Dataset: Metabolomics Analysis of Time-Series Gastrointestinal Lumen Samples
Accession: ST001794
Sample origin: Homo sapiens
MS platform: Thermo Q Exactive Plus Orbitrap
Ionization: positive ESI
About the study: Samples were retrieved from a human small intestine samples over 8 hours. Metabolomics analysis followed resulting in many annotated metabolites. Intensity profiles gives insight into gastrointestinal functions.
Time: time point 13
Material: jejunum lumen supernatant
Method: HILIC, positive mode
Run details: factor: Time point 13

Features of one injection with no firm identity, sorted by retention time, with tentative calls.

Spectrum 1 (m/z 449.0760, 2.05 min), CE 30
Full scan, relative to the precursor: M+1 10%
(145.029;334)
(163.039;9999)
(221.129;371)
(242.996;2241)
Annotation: Tentative formulas, best first: C20H18ClN2O8+ (100% of fragment height).

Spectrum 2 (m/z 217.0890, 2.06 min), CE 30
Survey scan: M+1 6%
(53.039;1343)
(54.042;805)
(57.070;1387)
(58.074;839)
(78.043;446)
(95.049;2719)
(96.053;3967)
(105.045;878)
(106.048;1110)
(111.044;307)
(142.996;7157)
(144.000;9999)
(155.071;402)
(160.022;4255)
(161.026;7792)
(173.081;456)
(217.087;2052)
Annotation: Probably not a sample metabolite as such: magnesium adduct ion, MgC4H16N3O4Na+.

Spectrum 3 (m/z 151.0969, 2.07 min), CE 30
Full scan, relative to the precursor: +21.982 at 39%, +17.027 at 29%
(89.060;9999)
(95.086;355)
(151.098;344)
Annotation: Likely formula C6H14O4 ([M+H]+, ion C6H15O4+).
Possible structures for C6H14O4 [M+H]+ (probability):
Triethylene glycol, OCCOCCOCCO, p=0.41
none of these, p=0.59
Peak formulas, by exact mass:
89.060: C4H9O2+
151.098: precursor

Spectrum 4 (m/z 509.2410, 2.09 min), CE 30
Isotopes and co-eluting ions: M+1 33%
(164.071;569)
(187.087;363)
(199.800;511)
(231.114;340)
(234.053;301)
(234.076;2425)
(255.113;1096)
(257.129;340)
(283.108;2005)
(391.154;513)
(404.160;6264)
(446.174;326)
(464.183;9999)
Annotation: Ion formula probably C27H33N4O6+.
Peak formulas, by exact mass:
164.071: C9H10NO2+
234.076: C12H12NO4+
255.113: C15H15N2O2+
283.108: C16H15N2O3+
391.154: C24H23O5+
404.160: C23H22N3O4+
464.183: C25H26N3O6+

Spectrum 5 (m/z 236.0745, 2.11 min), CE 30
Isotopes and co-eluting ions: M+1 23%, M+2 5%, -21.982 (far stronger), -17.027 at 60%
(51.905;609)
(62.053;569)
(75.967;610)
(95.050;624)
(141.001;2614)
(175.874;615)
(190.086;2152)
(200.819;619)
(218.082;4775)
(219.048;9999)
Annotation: Ion formula probably C12H14NO2S+. This scan alone may not settle the call.
Peak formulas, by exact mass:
95.050: C6H7O+
141.001: C6H5O2S+
219.048: C12H11O2S+

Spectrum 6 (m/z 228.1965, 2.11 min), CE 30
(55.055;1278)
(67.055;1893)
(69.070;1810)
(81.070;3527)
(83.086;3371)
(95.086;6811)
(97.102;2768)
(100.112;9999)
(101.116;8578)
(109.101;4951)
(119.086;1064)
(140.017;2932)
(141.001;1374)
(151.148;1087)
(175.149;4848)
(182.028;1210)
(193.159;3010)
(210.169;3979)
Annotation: Tentatively 13-aminotridec-8-enoic acid, NCCCCC=CCCCCCCC(=O)O or a related isomer (C13H25NO2, [M+H]+). The spectrum may be mixed.
Possible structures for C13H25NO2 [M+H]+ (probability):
13-aminotridec-8-enoic acid, NCCCCC=CCCCCCCC(=O)O, p=0.65
none of these, p=0.35
Peak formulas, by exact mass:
55.055: C4H7+
67.055: C5H7+
69.070: C5H9+
81.070: C6H9+
83.086: C6H11+
95.086: C7H11+
97.102: C7H13+
100.112: C6H14N+
109.101: C8H13+
119.086: C9H11+
151.148: C11H19+
175.149: C13H19+
193.159: C13H21O+

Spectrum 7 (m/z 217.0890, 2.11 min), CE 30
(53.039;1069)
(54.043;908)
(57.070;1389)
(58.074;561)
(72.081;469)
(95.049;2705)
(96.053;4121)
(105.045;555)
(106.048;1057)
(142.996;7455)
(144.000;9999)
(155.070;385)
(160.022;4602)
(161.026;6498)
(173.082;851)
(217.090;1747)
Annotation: Probably not a sample metabolite as such: magnesium adduct ion, MgC4H16N3O4Na+.

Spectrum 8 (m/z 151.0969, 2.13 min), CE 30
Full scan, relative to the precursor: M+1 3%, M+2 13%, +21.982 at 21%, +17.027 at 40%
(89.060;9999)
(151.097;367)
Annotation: Likely formula C6H14O4 ([M+H]+, ion C6H15O4+).
Possible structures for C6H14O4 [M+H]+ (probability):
Triethylene glycol, OCCOCCOCCO, p=0.41
none of these, p=0.59
Peak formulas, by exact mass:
89.060: C4H9O2+
151.097: precursor

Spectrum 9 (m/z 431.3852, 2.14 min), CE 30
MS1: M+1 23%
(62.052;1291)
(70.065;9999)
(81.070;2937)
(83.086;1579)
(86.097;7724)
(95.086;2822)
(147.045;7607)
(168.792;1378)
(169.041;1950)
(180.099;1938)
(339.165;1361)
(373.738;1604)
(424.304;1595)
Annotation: Ion formula probably C24H51N2O4+. This scan alone may not settle the call.
Peak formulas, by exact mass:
70.065: C4H8N+
81.070: C6H9+
83.086: C6H11+
86.097: C5H12N+
95.086: C7H11+

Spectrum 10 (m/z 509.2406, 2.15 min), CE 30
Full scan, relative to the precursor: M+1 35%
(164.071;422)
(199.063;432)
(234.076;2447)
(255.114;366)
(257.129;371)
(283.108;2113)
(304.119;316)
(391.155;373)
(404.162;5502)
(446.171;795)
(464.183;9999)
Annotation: Ion formula probably C27H33N4O6+.
Peak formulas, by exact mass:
164.071: C9H10NO2+
199.063: C10H7N4O+
234.076: C12H12NO4+
283.108: C16H15N2O3+
404.162: C23H22N3O4+
446.171: C25H24N3O5+
464.183: C25H26N3O6+

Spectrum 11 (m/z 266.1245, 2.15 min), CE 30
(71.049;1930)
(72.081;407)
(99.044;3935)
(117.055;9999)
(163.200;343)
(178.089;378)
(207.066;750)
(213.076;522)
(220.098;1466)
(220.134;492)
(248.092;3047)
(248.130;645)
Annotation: Small ions: 117.055 C5H9O3+, 99.044 C5H7O2+, 71.049 C4H7O+.

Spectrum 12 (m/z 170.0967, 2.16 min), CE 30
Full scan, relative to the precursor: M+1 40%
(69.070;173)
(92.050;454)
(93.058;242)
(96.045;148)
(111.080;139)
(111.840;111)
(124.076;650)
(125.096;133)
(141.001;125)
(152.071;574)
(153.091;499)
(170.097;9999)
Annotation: Mass differences fit C6H6 to 92.050. Small ions: 92.050 C6H6N+.

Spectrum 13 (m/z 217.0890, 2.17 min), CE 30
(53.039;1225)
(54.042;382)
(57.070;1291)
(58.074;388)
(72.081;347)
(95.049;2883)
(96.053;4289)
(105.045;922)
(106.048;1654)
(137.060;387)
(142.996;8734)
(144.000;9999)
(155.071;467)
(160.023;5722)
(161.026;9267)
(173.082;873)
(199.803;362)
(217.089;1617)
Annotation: Probably not a sample metabolite as such: magnesium adduct ion, MgC4H16N3O4Na+.

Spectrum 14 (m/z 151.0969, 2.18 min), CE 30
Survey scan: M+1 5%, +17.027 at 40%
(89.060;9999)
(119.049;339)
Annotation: [M+H]+ of C6H14O4, probably Triethylene glycol, OCCOCCOCCO.
Possible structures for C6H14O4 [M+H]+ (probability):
Triethylene glycol, OCCOCCOCCO, p=0.79
none of these, p=0.21
Peak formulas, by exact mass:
89.060: C4H9O2+ (*CCOCCO)

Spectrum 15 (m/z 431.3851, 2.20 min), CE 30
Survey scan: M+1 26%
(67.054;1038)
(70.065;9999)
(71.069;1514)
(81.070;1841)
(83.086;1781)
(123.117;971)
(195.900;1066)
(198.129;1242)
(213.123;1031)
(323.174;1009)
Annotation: Tentative formulas, best first: C24H51N2O4+ (59% of fragment height). Under C24H51N2O4+: peaks explained: 123.117 C9H15+, 83.086 C6H11+, 81.070 C6H9+, 70.065 C4H8N+, 67.054 C5H7+.

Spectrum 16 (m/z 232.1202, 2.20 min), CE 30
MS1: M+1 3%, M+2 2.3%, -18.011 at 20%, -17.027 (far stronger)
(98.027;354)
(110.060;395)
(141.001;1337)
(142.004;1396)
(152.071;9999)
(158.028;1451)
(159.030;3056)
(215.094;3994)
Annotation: Mass differences fit NH3 to 215.094.

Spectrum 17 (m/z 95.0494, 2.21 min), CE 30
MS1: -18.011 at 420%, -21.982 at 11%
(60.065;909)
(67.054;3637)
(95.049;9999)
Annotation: Ion formula C6H7O+; adduct and structure open. This scan alone may not settle the call.
Peak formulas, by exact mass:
67.054: C5H7+
95.049: precursor

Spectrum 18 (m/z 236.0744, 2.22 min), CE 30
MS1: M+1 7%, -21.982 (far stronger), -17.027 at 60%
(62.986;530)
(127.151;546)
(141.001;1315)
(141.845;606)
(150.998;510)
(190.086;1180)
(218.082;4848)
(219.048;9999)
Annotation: [M+NH4]+ of C12H10O2S, probably Diphenylsulfone, O=S(=O)(c1ccccc1)c1ccccc1.
Possible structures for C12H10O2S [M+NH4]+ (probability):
Diphenylsulfone, O=S(=O)(c1ccccc1)c1ccccc1, p=0.89
none of these, p=0.11
Peak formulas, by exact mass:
141.001: C6H5O2S+ (*S(=O)(=O)c1ccccc1)
190.086: C11H12NO2+
219.048: C12H11O2S+

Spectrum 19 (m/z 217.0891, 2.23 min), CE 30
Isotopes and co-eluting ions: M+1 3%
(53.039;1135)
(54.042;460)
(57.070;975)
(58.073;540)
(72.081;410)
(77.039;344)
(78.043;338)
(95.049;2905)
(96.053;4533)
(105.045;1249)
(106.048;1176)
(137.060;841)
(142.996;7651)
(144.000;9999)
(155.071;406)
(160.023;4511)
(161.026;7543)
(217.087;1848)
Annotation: Probably not a sample metabolite as such: magnesium adduct ion, MgC4H16N3O4Na+.

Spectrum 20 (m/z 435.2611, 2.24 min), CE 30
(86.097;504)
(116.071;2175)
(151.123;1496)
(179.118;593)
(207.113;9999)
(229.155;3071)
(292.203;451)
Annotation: Tentative formulas, best first: C22H35N4O5+ (90% of fragment height). Top candidate: [M+H]+ of C22H34N4O5. Under C22H35N4O5+: main product ions: 292.203 C16H26N3O2+, 229.155 C11H21N2O3+, 207.113 C11H15N2O2+, 179.118 C10H15N2O+, 151.123 C9H15N2+, 116.071 C5H10NO2+, 86.097 C5H12N+.

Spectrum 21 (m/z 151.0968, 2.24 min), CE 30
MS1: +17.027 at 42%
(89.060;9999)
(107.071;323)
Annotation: Likely formula C6H14O4 ([M+H]+, ion C6H15O4+).
Possible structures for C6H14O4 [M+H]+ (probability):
Triethylene glycol, OCCOCCOCCO, p=0.41
none of these, p=0.59
Peak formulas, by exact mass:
89.060: C4H9O2+

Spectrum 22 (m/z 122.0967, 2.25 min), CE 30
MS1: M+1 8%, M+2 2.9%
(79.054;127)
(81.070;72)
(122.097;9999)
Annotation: Ion formula C8H12N+; adduct and structure open. This scan alone may not settle the call.
Peak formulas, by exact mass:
79.054: C6H7+
81.070: C6H9+
122.097: precursor

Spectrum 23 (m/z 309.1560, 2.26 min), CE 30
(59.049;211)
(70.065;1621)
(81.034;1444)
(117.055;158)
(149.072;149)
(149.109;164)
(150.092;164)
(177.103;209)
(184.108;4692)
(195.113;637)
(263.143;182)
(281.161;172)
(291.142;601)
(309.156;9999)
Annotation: Ion formula probably C14H21N4O4+.
Possible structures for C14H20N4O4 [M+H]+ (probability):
O=C1NCC(=O)N2CCCC2C(=O)NCC(=O)N2CCCC12, p=0.34
O=C1CNC(=O)C2CCCN2C(=O)C2CCCN2C(=O)CN1 (in silico), p=0.06
none of these, p=0.60
Peak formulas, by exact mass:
59.049: C3H7O+
70.065: C4H8N+
81.034: C5H5O+
177.103: C10H13N2O+
184.108: C8H14N3O2+
195.113: C10H15N2O2+
309.156: precursor

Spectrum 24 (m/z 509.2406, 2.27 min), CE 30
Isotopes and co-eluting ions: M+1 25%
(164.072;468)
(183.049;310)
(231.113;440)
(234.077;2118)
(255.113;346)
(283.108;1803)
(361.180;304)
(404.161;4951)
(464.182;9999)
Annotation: Ion formula probably C27H33N4O6+.
Peak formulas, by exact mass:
164.072: C9H10NO2+
231.113: C13H15N2O2+
234.077: C12H12NO4+
283.108: C16H15N2O3+
404.161: C23H22N3O4+
464.182: C25H26N3O6+

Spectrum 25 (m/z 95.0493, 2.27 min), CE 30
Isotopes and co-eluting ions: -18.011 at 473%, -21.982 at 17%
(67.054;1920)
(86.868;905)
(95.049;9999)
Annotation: Ion formula C6H7O+; adduct and structure open. This scan alone may not settle the call.
Possible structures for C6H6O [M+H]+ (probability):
Phenol, Oc1ccccc1, p=0.45
bicyclo[2.2.0]hex-5-en-2-one, O=C1CC2C=CC12, p=0.08
tricyclo[3.1.0.02,6]hexan-3-one, O=C1CC2C3C1C23, p=0.06
none of these, p=0.41
Peak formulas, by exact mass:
67.054: C5H7+
95.049: precursor
